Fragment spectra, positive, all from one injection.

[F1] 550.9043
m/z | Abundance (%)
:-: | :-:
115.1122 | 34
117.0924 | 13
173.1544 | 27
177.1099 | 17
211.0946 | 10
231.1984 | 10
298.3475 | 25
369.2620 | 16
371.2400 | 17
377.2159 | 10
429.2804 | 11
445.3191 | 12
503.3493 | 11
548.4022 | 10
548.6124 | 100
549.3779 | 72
Fragments with one fitting formula: 173.1544 C10H21O2+, 115.1122 C7H15O+. No formula scored well. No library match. Retention time: 490 s.

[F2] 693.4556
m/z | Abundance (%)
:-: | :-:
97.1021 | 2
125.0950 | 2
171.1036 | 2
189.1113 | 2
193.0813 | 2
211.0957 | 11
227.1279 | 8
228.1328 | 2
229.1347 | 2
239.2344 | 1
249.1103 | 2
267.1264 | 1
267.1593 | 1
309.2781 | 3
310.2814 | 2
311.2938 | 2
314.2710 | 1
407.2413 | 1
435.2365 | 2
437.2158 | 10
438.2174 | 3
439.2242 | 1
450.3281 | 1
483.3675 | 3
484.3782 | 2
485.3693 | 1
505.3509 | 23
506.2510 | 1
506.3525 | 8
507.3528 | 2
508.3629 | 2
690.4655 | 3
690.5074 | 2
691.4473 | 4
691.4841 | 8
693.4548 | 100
Ion formula probably C37H66NaO10+. Retention time: 489 s.
Fragment ions: 693.4548 C37H66NaO10+ precursor; 437.2158 C21H34NaO8+; 435.2365 C22H36NaO7+; 311.2938 C20H39O2+; 267.1593 C15H23O4+; 249.1103 C12H18NaO4+; 227.1279 C12H19O4+; 211.0957 C11H15O4+; 189.1113 C9H17O4+; 97.1021 C7H13+

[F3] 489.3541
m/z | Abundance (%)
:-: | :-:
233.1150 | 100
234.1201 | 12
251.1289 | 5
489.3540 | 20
Ion formula probably C28H50NaO5+. A better scan would help confirm this. Retention time: 496 s.
Fragment ions: 489.3540 C28H50NaO5+ precursor; 251.1289 C14H19O4+; 233.1150 C12H18NaO3+

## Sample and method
Sample origin: Homo sapiens
Instrument: maXis
Clinical group: transplant recipients, chronic illness
Extract: methanol 100%
Method: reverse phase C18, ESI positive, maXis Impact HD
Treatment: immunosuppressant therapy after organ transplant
Side: Right
Time: clinic visit
Material: hand skin swab
Dataset: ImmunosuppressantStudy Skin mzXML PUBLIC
